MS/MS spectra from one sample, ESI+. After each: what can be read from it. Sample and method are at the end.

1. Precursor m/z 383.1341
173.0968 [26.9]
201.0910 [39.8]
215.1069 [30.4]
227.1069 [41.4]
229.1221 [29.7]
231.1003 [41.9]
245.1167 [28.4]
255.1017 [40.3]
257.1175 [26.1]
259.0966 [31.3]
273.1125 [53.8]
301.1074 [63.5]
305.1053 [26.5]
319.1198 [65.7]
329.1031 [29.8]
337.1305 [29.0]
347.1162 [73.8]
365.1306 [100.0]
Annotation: Not annotated. Retention 183 s.

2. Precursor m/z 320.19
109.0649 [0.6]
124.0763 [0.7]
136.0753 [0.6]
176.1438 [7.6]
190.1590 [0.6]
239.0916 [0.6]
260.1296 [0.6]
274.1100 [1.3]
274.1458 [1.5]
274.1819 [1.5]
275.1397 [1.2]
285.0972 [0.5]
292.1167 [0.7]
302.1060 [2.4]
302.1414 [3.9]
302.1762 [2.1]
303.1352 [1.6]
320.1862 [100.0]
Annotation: By mass alone: 109.0649 C7H9O+. Retention 194 s.

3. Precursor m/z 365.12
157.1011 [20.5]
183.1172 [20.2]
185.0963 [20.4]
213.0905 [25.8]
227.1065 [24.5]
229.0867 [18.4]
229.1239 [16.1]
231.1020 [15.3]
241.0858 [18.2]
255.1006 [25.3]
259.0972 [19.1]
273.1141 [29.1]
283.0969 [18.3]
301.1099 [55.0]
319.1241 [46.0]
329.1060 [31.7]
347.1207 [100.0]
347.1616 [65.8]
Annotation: Reads as calcium adduct ion (CaC16H25N2O3S+). (p = 0.71). Retention 177 s.

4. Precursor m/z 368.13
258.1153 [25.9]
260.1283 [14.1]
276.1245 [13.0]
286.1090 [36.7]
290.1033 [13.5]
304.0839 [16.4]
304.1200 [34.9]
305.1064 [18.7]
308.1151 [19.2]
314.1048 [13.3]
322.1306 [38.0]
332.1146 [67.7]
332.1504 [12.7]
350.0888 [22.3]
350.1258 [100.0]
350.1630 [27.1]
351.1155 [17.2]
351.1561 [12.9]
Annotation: Unassigned. Retention 177 s.

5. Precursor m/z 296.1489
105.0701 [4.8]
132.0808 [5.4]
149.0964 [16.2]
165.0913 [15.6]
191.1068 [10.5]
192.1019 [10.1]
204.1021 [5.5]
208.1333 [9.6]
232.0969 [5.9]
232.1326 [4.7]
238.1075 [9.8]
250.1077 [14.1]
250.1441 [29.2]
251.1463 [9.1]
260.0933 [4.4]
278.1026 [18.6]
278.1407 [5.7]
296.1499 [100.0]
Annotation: By mass alone: 149.0964 C10H13O+, 132.0808 C9H10N+, 105.0701 C8H9+. Retention 189 s.

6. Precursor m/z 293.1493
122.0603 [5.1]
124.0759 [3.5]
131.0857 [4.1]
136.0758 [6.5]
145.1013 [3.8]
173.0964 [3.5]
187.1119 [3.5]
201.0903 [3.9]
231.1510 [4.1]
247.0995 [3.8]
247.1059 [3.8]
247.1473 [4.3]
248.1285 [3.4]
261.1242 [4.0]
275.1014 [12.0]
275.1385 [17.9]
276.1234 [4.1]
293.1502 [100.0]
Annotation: By mass alone: 136.0758 C8H10NO+, 131.0857 C10H11+, 124.0759 C7H10NO+, 122.0603 C7H8NO+. Possible markers: 136.0758 (tyrosine immonium). Retention 190 s.

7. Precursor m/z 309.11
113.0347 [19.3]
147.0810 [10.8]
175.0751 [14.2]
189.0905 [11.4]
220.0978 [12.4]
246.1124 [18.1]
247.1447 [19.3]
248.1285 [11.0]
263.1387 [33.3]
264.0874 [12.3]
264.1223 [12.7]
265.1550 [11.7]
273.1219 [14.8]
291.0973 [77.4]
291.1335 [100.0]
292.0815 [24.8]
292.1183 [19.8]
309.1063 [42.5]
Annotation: By mass alone: 113.0347 C4H5N2O2+. Retention 178 s.

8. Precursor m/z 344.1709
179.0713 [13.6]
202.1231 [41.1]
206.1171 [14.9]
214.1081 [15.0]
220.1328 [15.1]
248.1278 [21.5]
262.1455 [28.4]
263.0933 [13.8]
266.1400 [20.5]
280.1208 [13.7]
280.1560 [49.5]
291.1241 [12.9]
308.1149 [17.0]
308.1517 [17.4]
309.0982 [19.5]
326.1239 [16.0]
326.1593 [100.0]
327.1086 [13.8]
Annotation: Unknown. Retention 185 s.

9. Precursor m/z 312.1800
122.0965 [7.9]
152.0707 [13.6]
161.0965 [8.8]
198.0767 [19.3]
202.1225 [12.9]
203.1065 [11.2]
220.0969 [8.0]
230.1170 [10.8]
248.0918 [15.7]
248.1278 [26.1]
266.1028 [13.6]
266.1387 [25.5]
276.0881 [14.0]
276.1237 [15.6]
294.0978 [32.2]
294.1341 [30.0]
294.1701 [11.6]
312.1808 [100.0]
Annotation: Reads as calcium adduct ion (CaC10H30N3O5+). (p = 0.55). Retention 192 s.

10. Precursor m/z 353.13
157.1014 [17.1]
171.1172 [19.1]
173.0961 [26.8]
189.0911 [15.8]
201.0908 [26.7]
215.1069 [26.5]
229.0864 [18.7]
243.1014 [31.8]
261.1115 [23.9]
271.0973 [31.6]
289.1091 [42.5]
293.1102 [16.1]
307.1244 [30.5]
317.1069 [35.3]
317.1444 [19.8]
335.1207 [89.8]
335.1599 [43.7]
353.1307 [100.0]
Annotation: Reads as calcium adduct ion (CaC16H26N2O2Cl+). (p = 0.71). Retention 183 s.

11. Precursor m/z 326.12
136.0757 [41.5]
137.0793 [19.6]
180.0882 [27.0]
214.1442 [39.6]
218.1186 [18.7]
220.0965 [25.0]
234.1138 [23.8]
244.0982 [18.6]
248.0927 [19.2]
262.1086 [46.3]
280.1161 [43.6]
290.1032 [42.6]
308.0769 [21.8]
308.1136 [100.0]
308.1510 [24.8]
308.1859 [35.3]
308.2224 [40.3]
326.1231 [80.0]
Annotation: By mass alone: 136.0757 C8H10NO+. Possible markers: 136.0757 (tyrosine immonium). Retention 180 s.

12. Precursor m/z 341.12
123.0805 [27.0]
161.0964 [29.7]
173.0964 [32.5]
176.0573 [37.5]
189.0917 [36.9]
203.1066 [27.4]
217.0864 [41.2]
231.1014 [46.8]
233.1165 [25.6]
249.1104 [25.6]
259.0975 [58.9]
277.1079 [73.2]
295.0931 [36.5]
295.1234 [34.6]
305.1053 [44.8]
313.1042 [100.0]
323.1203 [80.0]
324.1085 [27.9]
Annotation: Reads as calcium adduct ion (CaC14H25N2O3S+). (p = 0.57). Retention 183 s.

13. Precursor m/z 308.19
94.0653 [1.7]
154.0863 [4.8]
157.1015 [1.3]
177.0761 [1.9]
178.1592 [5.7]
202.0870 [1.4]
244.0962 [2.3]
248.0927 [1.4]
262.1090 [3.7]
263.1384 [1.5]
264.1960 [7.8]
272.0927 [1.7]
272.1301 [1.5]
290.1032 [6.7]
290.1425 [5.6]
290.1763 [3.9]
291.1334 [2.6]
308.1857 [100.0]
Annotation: Reads as calcium adduct ion (CaC16H30NO2+). (p = 0.52). Retention 193 s.

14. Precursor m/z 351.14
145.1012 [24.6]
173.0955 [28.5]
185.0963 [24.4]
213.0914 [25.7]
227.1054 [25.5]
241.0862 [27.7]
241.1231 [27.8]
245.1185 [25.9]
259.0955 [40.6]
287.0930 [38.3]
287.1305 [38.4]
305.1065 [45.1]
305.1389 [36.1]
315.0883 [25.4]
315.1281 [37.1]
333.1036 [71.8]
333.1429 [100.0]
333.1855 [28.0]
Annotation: Reads as calcium adduct ion (CaC18H28O2Cl+). (p = 0.51). Retention 182 s.

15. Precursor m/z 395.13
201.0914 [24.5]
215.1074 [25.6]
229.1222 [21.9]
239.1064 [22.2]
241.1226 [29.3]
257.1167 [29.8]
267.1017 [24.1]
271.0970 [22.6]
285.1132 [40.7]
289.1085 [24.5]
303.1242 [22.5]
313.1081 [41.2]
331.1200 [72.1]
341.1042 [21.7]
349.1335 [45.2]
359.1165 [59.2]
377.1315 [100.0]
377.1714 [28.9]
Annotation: No annotation. Retention 190 s.

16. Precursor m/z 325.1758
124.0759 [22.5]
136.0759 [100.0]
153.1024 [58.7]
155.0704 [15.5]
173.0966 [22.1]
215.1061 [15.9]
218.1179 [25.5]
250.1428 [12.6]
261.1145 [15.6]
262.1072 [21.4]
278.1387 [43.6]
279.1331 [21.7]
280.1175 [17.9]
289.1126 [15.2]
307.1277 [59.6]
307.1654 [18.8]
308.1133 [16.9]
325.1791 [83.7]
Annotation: By mass alone: 155.0704 C8H11O3+, 153.1024 C8H13N2O+, 136.0759 C8H10NO+, 124.0759 C7H10NO+. Possible markers: 136.0759 (tyrosine immonium). Retention 181 s.

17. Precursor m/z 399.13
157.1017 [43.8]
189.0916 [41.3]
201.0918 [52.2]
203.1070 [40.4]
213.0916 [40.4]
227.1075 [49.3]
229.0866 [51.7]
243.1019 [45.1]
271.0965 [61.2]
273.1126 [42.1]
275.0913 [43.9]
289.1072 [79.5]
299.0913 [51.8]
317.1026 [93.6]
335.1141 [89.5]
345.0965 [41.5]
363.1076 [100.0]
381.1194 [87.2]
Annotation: Reads as calcium adduct ion (CaC15H28O8Na+). (p = 0.84). Retention 184 s.

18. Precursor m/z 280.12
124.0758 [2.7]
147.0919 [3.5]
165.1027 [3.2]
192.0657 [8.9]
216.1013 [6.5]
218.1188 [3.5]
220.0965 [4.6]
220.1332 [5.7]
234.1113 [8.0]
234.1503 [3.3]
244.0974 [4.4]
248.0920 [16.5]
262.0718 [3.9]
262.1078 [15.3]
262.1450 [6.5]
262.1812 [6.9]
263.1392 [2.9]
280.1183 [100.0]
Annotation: By mass alone: 165.1027 C9H13N2O+, 147.0919 C9H11N2+, 124.0758 C7H10NO+. Retention 179 s.

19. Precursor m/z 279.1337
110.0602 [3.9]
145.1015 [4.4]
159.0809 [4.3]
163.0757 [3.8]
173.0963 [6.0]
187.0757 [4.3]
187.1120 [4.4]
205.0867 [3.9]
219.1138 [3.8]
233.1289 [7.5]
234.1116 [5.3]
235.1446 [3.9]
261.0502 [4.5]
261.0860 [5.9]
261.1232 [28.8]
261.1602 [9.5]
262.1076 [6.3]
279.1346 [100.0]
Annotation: By mass alone: 110.0602 C6H8NO+. Retention 178 s.

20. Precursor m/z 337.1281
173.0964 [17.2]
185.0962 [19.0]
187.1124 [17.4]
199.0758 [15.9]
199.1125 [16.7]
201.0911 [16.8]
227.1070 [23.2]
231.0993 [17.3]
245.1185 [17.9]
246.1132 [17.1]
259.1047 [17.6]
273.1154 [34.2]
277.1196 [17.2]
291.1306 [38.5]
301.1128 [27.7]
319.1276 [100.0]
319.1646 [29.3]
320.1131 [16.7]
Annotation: No annotation. Retention 192 s.

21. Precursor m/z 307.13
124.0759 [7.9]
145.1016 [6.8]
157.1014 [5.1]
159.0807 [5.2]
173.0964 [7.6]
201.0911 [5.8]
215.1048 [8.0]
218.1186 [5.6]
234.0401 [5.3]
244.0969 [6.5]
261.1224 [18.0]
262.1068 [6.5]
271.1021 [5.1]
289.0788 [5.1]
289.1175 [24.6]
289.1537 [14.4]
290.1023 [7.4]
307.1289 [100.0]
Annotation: By mass alone: 124.0759 C7H10NO+. Retention 180 s.

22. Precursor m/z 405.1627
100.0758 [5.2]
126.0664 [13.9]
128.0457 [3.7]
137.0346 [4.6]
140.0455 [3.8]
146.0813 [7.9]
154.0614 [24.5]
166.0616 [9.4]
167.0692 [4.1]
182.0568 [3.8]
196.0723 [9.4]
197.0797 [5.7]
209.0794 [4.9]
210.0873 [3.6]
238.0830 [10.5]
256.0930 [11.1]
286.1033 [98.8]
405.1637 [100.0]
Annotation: By mass alone: 154.0614 C6H8N3O2+, 146.0813 C6H12NO3+, 126.0664 C5H8N3O+, 100.0758 C5H10NO+. Retention 179 s.

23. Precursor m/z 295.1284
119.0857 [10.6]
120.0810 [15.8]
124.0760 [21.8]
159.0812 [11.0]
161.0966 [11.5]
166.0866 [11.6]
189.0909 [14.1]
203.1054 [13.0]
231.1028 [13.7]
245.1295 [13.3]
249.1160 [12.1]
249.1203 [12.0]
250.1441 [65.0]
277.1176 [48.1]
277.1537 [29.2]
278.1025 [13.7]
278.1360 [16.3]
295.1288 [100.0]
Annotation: By mass alone: 124.0760 C7H10NO+, 120.0810 C8H10N+, 119.0857 C9H11+. Possible markers: 120.0810 (phenylalanine immonium). Retention 184 s.

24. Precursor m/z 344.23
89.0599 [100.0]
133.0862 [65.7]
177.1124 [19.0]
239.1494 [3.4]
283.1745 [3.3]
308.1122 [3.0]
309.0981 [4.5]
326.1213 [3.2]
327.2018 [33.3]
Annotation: By mass alone: 133.0862 C6H13O3+, 89.0599 C4H9O2+. Possible markers: 133.0862 (polyethylene glycol unit), 89.0599 (polyethylene glycol unit). Retention 193 s.

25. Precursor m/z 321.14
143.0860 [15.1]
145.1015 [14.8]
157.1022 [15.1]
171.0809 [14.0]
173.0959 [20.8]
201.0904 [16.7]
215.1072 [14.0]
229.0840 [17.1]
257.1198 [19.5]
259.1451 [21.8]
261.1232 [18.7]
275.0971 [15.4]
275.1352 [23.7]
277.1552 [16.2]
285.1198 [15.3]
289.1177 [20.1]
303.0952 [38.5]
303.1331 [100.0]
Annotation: Reads as calcium adduct ion (CaC11H27N3O3S+). (p = 0.54). Retention 183 s.

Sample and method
Source given for the study: environmental samples
MS platform: Q Exactive
Material: seawater dissolved organic matter
Method: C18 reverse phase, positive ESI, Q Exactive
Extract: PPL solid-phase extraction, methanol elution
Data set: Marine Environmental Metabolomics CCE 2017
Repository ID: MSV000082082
